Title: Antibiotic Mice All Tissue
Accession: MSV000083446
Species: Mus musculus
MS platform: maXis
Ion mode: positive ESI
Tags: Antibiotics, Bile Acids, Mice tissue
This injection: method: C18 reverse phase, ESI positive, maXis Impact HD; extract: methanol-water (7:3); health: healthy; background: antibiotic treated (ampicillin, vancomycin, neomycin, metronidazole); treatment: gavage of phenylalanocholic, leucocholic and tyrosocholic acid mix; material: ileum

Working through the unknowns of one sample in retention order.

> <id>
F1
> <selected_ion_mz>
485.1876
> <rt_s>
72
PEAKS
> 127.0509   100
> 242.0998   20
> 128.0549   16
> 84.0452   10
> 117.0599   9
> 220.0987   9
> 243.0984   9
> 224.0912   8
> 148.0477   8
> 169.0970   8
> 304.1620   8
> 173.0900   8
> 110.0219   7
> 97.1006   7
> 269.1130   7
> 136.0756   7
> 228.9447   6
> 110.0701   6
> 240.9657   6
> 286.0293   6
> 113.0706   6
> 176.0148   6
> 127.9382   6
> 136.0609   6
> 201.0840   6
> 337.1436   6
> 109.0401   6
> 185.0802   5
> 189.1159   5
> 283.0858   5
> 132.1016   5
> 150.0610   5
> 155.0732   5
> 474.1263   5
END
Ion formula probably C20H29N4O10+. This scan alone may not settle the call. Confidence 0.74.
Peaks:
  286.0293 = C9H8N3O8+ (C11H21NO2 lost)
  283.0858 = C7H15N4O8+
  269.1130 = C12H17N2O5+
  243.0984 = C10H15N2O5+
  224.0912 = C11H14NO4+
  185.0802 = C9H13O4+
  169.0970 = C8H13N2O2+
  136.0756 = C8H10NO+
  136.0609 = C4H10NO4+
  132.1016 = C6H14NO2+
  127.0509 = C5H7N2O2+
  113.0706 = C5H9N2O+
  110.0701 = C5H8N3+
  109.0401 = C5H5N2O+
  97.1006 = C7H13+
  84.0452 = C4H6NO+

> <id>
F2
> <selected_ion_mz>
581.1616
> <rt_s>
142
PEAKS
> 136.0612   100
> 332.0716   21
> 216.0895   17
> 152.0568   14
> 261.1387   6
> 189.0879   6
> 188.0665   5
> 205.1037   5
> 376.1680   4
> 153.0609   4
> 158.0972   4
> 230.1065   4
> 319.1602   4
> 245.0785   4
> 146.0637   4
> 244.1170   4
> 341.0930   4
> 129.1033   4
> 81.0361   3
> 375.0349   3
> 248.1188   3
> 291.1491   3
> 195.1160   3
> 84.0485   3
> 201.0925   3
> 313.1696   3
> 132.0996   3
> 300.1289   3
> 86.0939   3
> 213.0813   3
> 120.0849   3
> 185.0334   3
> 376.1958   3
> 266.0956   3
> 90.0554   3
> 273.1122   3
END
Tentatively Nc1nc2c(ncn2C2CC(O)C(COP(=O)(O)OCC3OC(n4cnc5c(N)ncnc54)CC3O)O2)c(=O)[nH]1 or a related isomer (C20H25N10O9P, [M+H]+). Class: Purine nucleotides. Confidence 0.50.
Possible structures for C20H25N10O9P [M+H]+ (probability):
  0.23 Nc1nc2c(ncn2C2CC(O)C(COP(=O)(O)OC3CC(n4cnc5c(N)ncnc54)OC3CO)O2)c(=O)[nH]1
  0.15 Nc1nc2c(ncn2C2CC(OP(=O)(O)OCC3OC(n4cnc5c(N)ncnc54)CC3O)C(CO)O2)c(=O)[nH]1
  0.05 Nc1nc2c(ncn2C2OC(CO)CC2OP(=O)(O)OCC2OC(n3cnc4c(N)ncnc43)CC2O)c(=O)[nH]1
  0.04 Nc1nc2c(ncn2C2OC(COP(=O)(O)OC3CC(n4cnc5c(N)ncnc54)OC3CO)CC2O)c(=O)[nH]1
  0.04 Nc1nc2c(ncn2C2CC(O)C(COP(=O)(O)OCC3OC(n4cnc5c(N)ncnc54)CC3O)O2)c(=O)[nH]1
  0.49 other

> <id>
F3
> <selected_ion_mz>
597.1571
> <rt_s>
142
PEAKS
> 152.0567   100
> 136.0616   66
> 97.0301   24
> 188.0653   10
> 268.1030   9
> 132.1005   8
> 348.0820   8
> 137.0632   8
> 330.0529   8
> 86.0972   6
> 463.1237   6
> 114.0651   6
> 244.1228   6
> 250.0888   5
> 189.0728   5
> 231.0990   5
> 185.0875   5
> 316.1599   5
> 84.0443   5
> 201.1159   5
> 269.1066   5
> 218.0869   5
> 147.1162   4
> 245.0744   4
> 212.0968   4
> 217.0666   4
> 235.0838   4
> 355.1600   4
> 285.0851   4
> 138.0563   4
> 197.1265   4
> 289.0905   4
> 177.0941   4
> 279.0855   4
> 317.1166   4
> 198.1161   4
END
Ion formula probably C20H26N10O10P+. Class: Purine nucleotides. Confidence 0.63.
Possible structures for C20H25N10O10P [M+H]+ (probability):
  0.13 Nc1ncc2ncn(C3OC(COP(=O)(O)C4C(O)C(CO)OC4n4cnc5c(=O)[nH]c(N)nc54)C(O)C3O)c2n1
  0.10 Nc1ncnc2c1ncn2C1OC(COP(=O)(O)OC2C(CO)OC(n3cnc4c(N)ncnc43)C2O)C(O)C1O
  0.04 Nc1ncnc2c1ncn2C1OC(COP(=O)(O)OC2C(O)C(CO)OC2n2cnc3c(N)ncnc32)C(O)C1O
  0.04 Nc1nc2c(ncn2C2OC(CO)C(O)C2OP(=O)(O)OCC2OC(n3cnc4c(N)ncnc43)CC2O)c(=O)[nH]1
  0.04 Nc1nc2c(ncn2C2OC(CO)CC2OP(=O)(O)COC2OC(n3cnc4c(N)ncnc43)C(O)C2O)c(=O)[nH]1
  0.65 other
Peaks:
  218.0869 = C6H12N5O4+
  188.0653 = C6H10N3O4+
  152.0567 = C5H6N5O+
  147.1162 = C11H15+
  136.0616 = C5H6N5+
  114.0651 = C4H8N3O+
  86.0972 = C5H12N+
  84.0443 = C4H6NO+

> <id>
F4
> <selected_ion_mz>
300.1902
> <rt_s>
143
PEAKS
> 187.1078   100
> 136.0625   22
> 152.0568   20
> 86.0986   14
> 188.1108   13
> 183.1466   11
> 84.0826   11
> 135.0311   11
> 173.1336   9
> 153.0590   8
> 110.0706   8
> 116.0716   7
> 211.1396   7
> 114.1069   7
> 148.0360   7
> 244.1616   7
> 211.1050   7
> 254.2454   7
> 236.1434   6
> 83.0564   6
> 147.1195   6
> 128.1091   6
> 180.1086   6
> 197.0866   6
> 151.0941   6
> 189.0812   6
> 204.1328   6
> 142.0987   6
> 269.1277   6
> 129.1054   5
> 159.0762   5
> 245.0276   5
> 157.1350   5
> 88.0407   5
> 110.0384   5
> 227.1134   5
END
Ion formula probably C14H26N3O4+. Confidence 0.62.
Possible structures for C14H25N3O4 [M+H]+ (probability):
  0.20 Ile-Pro-Ala, CCC(C)C(N)C(=O)N1CCCC1C(=O)NC(C)C(=O)O
  0.04 Leu-Pro-Ala, CC(C)CC(N)C(=O)N1CCCC1C(=O)NC(C)C(=O)O
  0.76 other
Peaks:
  204.1328 = C8H18N3O3+ (C6H8O lost)
  187.1078 = C8H15N2O3+ (C6H11NO lost)
  159.0762 = C6H11N2O3+ (C8H15NO lost)
  152.0568 = C7H8N2O2+•
  148.0360 = C3H6N3O4+ (C11H20 lost)
  136.0625 = C7H8N2O+•
  135.0311 = C7H5NO2+•
  116.0716 = C5H10NO2+ (C9H16N2O2 lost)
  110.0706 = C5H8N3+ (C9H18O4 lost)

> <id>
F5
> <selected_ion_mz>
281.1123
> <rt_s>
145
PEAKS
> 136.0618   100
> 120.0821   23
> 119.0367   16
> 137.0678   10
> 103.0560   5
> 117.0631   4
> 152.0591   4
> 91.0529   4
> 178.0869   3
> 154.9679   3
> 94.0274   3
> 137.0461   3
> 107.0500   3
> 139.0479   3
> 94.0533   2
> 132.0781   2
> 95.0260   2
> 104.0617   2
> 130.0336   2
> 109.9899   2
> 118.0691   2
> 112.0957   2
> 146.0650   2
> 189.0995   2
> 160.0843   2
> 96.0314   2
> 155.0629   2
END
Tentatively Asp-Phe, NC(CC(=O)O)C(=O)NC(Cc1ccccc1)C(=O)O or a related isomer (C13H16N2O5, [M+H]+). This scan alone may not settle the call. Confidence 0.61.
Possible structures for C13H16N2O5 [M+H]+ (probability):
  0.61 Asp-Phe, NC(CC(=O)O)C(=O)NC(Cc1ccccc1)C(=O)O
  0.39 other
Peaks:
  136.0618 = C7H8N2O+•
  119.0367 = C7H5NO+•

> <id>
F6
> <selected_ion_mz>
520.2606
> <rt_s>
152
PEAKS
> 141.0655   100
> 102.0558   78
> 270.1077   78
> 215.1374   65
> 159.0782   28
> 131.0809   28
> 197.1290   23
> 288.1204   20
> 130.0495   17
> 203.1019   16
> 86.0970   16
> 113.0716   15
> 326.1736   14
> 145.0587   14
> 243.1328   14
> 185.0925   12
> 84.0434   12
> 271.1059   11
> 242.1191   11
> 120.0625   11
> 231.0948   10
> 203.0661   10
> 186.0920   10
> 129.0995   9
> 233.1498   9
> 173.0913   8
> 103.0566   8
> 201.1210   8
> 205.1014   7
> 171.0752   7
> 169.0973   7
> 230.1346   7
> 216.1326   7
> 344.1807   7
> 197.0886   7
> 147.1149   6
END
Ion C21H38N5O10+, likely [M+H]+ of C21H37N5O10; structure open. Confidence 0.79.
Peaks:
  344.1807 = C15H26N3O6+ (C6H12N2O4 lost)
  270.1077 = C11H16N3O5+
  243.1328 = C11H19N2O4+
  233.1498 = C10H21N2O4+
  216.1326 = C9H18N3O3+
  205.1014 = C16H13+
  203.1019 = C8H15N2O4+
  203.0661 = C7H11N2O5+
  197.1290 = C10H17N2O2+
  197.0886 = C4H13N4O5+
  186.0920 = C12H12NO+
  185.0925 = C8H13N2O3+
  173.0913 = C7H13N2O3+
  171.0752 = C7H11N2O3+
  169.0973 = C8H13N2O2+
  159.0782 = C9H9N3+•
  141.0655 = C6H9N2O2+
  131.0809 = C5H11N2O2+
  130.0495 = C5H8NO3+
  113.0716 = C5H9N2O+
  102.0558 = C4H8NO2+
  86.0970 = C5H12N+
  84.0434 = C4H6NO+

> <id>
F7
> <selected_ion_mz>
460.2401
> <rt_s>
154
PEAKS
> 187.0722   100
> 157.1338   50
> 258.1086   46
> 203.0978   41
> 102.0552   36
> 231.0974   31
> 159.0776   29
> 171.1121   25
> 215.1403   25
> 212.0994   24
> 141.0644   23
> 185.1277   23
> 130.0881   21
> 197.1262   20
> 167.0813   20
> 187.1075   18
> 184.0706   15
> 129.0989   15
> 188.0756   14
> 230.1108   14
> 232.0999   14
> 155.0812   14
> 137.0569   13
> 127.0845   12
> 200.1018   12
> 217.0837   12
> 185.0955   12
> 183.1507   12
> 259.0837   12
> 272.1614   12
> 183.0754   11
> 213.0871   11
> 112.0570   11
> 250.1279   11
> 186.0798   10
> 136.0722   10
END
Ion C19H34N5O8+, likely [M+H]+ of C19H33N5O8; structure open. This scan alone may not settle the call. Confidence 0.79.
Peaks:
  258.1086 = C10H16N3O5+
  231.0974 = C9H15N2O5+
  217.0837 = C11H11N3O2+•
  215.1403 = C13H17N3+•
  213.0871 = C9H13N2O4+
  200.1018 = C8H14N3O3+
  197.1262 = C8H15N5O+•
  187.1075 = C8H15N2O3+
  187.0722 = C7H11N2O4+
  186.0798 = C11H10N2O+•
  185.1277 = C9H17N2O2+
  185.0955 = C13H13O+
  184.0706 = C7H10N3O3+
  183.0754 = C8H11N2O3+
  171.1121 = C8H15N2O2+
  167.0813 = C8H11N2O2+
  159.0776 = C9H9N3+•
  157.1338 = C8H17N2O+
  155.0812 = C7H11N2O2+
  137.0569 = C6H7N3O+•
  136.0722 = C3H10N3O3+
  102.0552 = C4H8NO2+

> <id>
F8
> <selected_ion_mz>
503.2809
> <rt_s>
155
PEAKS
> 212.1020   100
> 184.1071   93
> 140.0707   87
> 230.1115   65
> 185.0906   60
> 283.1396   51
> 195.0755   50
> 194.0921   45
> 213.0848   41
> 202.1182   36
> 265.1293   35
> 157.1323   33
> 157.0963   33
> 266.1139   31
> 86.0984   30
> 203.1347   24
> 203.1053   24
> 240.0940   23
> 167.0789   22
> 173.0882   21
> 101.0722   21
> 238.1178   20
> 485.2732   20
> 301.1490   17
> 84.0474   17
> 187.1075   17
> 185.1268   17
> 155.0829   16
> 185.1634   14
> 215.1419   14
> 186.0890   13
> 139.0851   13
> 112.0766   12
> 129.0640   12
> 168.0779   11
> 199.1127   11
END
Ion C21H39N6O8+, likely [M+H]+ of C21H38N6O8; structure open. Class: Carboxylic acids and derivatives. Confidence 0.84.
Possible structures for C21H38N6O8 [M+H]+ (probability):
  0.13 CC(C)CC(NC(=O)C(C)NC(=O)C(NC(=O)C(N)CCC(N)=O)C(C)O)C(=O)NC(C)C(=O)O (in silico)
  0.87 other
Peaks:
  485.2732 = C21H37N6O7+ (H2O lost)
  301.1490 = C12H21N4O5+
  266.1139 = C12H16N3O4+
  240.0940 = C5H14N5O6+
  238.1178 = C11H16N3O3+
  215.1419 = C15H19O+
  212.1020 = C9H14N3O3+
  203.1053 = C13H15O2+
  202.1182 = C8H16N3O3+
  199.1127 = C14H15O+
  195.0755 = C9H11N2O3+
  194.0921 = C9H12N3O2+
  187.1075 = C8H15N2O3+
  185.1634 = C10H21N2O+
  185.0906 = C8H13N2O3+
  184.1071 = C8H14N3O2+
  168.0779 = C9H12O3+•
  157.1323 = C8H17N2O+
  157.0963 = C7H13N2O2+
  140.0707 = C7H10NO2+
  112.0766 = C6H10NO+

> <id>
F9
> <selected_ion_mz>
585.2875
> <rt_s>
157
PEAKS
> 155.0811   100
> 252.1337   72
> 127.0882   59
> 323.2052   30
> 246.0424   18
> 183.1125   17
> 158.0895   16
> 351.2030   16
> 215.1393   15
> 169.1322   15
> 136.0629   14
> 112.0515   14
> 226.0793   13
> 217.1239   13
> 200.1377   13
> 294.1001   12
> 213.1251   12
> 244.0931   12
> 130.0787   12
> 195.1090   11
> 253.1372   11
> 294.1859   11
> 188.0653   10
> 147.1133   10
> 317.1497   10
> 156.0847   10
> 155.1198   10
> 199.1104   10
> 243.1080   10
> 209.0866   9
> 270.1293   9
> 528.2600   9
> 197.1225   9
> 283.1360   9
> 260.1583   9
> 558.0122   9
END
Ion formula probably C25H41N6O10+. This scan alone may not settle the call. Confidence 0.70.
Possible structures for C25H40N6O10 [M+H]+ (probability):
  0.12 CC(C)C(NC(=O)C1CCCN1C(=O)C1CCCN1C(=O)CN)C(=O)NC(CO)C(=O)NC(CCC(=O)O)C(=O)O (in silico)
  0.88 other
Peaks:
  294.1859 = C20H24NO+
  270.1293 = C8H20N3O7+
  252.1337 = C12H18N3O3+
  244.0931 = C9H14N3O5+
  215.1393 = C10H19N2O3+
  213.1251 = C13H15N3+•
  209.0866 = C5H13N4O5+
  199.1104 = C14H15O+
  197.1225 = C5H17N4O4+
  195.1090 = C5H15N4O4+
  188.0653 = C6H10N3O4+
  183.1125 = C9H15N2O2+
  169.1322 = C9H17N2O+
  155.0811 = C7H11N2O2+
  147.1133 = C6H15N2O2+
  136.0629 = C7H8N2O+•
  130.0787 = C10H10+•

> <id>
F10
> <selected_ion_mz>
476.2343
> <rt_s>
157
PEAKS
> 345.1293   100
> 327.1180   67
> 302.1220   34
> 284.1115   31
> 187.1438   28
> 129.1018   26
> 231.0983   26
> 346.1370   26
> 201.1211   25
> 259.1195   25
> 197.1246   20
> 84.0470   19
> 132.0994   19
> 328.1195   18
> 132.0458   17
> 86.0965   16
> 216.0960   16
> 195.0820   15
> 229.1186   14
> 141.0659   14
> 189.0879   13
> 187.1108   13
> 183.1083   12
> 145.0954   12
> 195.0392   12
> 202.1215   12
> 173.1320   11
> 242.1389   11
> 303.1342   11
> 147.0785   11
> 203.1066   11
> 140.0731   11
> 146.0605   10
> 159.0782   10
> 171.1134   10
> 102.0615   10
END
Ion formula probably C19H34N5O9+. This spectrum alone may not be enough to confirm it. Confidence 0.63.
Peaks:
  345.1293 = C14H21N2O8+ (C5H13N3O lost)
  327.1180 = C14H19N2O7+ (C5H15N3O2 lost)
  303.1342 = C16H19N2O4+ (C3H15N3O5 lost)
  302.1220 = C13H20NO7+ (C6H14N4O2 lost)
  284.1115 = C13H18NO6+ (C6H16N4O3 lost)
  259.1195 = C13H15N4O2+
  231.0983 = C9H15N2O5+
  229.1186 = C10H17N2O4+
  216.0960 = C8H14N3O4+
  203.1066 = C13H15O2+
  197.1246 = C5H17N4O4+
  195.0392 = C8H7N2O4+
  189.0879 = C7H13N2O4+
  187.1438 = C9H19N2O2+
  187.1108 = C13H15O+
  183.1083 = C4H15N4O4+
  173.1320 = C13H17+
  171.1134 = C8H15N2O2+
  159.0782 = C9H9N3+•
  147.0785 = C8H9N3+•
  146.0605 = C9H8NO+
  141.0659 = C6H9N2O2+
  129.1018 = C6H13N2O+
  86.0965 = C5H12N+

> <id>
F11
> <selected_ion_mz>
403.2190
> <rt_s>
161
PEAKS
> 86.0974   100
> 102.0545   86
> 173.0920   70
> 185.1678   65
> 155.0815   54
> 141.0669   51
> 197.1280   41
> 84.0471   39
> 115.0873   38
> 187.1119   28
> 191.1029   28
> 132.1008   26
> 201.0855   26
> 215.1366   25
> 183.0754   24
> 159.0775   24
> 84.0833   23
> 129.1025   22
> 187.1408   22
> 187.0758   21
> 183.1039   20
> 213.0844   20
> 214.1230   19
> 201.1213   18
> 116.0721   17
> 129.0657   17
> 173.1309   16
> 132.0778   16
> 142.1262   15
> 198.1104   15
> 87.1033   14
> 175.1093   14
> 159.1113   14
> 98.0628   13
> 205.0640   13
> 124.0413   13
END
Ion formula probably C17H31N4O7+. This spectrum alone may not be enough to confirm it. Confidence 0.58.
Peaks:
  214.1230 = C14H16NO+ (C3H15N3O6 lost)
  205.0640 = C15H9O+ (C2H22N4O6 lost)
  201.0855 = C8H13N2O4+
  198.1104 = C8H14N4O2+•
  197.1280 = C10H17N2O2+
  191.1029 = C7H15N2O4+
  187.1119 = C13H15O+
  187.0758 = C12H11O2+
  183.1039 = C13H13N+•
  183.0754 = C8H11N2O3+
  175.1093 = C10H13N3+•
  173.1309 = C13H17+
  173.0920 = C7H13N2O3+
  159.1113 = C7H15N2O2+
  159.0775 = C9H9N3+•
  155.0815 = C7H11N2O2+
  132.1008 = C6H14NO2+
  129.1025 = C6H13N2O+
  129.0657 = C5H9N2O2+
  115.0873 = C5H11N2O+
  102.0545 = C4H8NO2+
  86.0974 = C5H12N+

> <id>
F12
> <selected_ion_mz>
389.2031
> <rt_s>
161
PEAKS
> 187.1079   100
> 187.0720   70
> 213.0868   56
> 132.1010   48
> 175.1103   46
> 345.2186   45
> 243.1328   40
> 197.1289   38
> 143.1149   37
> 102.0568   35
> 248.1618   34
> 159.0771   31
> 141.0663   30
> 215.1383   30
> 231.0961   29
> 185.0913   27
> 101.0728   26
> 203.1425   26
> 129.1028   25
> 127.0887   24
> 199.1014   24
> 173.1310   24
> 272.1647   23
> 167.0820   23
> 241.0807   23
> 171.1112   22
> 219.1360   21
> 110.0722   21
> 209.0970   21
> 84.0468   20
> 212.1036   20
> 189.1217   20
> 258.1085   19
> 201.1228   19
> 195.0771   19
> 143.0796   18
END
Low-mass fragments fit 129.1028 C6H13N2O+. No confident formula. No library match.

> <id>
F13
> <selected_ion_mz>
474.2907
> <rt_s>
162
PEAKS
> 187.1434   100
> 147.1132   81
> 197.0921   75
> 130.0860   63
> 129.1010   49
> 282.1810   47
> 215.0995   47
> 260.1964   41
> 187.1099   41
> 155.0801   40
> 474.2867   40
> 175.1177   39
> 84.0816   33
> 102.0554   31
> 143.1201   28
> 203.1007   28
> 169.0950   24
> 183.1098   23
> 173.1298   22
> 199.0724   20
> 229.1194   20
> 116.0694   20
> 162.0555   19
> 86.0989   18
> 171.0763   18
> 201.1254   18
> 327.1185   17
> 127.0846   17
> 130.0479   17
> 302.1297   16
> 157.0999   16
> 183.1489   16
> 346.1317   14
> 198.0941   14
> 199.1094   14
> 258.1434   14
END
Ion formula probably C21H40N5O7+. This spectrum alone may not be enough to confirm it. Confidence 0.59.
Peaks:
  474.2867 = precursor
  282.1810 = C14H24N3O3+ (C7H16N2O4 lost)
  260.1964 = C12H26N3O3+
  258.1434 = C11H20N3O4+
  229.1194 = C10H17N2O4+
  215.0995 = C4H15N4O6+
  199.1094 = C12H13N3+•
  199.0724 = C8H11N2O4+
  197.0921 = C9H13N2O3+
  187.1434 = C9H19N2O2+
  183.1489 = C10H19N2O+
  183.1098 = C7H13N5O+•
  175.1177 = C6H15N4O2+
  171.0763 = C7H11N2O3+
  169.0950 = C6H11N5O+•
  162.0555 = C9H8NO2+
  157.0999 = C12H13+
  147.1132 = C6H15N2O2+
  130.0860 = C6H12NO2+
  116.0694 = C5H10NO2+
  102.0554 = C4H8NO2+
  84.0816 = C5H10N+

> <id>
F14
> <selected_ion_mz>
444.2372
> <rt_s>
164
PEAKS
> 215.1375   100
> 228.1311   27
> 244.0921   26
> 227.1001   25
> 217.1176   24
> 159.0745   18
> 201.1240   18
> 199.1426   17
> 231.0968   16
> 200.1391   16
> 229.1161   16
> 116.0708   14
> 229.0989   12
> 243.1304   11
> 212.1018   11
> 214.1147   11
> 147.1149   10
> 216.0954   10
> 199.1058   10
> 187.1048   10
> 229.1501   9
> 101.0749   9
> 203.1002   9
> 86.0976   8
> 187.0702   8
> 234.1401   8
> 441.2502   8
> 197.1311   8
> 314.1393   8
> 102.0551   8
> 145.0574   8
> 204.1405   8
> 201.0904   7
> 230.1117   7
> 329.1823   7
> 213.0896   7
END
Low-mass fragments fit 116.0708 C5H10NO2+, 102.0551 C4H8NO2+. No confident formula. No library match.

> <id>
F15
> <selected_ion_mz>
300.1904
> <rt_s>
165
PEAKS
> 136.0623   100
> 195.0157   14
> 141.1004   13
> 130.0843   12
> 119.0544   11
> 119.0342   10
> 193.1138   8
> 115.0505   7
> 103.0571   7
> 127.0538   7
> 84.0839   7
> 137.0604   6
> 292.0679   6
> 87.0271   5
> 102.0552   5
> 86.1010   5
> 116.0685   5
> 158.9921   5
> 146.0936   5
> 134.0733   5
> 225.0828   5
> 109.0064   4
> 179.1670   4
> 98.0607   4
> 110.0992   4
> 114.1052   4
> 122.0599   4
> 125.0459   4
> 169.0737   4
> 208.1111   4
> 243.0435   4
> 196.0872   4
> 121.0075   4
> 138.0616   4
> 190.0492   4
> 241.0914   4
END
Low-mass fragments fit 102.0552 C4H8NO2+. No confident formula. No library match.

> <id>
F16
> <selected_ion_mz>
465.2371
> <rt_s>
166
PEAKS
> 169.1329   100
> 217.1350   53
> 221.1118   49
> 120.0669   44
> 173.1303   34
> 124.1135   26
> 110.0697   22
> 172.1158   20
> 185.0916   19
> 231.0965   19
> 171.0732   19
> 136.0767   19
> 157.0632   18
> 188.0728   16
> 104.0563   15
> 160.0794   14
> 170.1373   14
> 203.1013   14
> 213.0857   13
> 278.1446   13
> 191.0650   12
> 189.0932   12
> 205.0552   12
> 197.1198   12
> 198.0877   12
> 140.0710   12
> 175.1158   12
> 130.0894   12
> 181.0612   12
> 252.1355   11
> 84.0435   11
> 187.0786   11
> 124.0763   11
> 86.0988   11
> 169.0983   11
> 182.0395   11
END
Low-mass fragments fit 140.0710 C7H10NO2+, 124.0763 C7H10NO+. No confident formula. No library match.
